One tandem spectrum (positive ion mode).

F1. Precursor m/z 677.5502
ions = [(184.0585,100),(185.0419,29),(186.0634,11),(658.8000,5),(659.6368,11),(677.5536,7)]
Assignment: Tentative composition C37H76N2O6P+. What was isolated is the M+2 isotope of that ion. Retention time: 964 s.

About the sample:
Organism: Homo sapiens
Instrument: LTQ Velos ETD
Clinical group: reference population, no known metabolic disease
Method: LC-MS/MS lipidomics positive mode
Material: blood plasma
Data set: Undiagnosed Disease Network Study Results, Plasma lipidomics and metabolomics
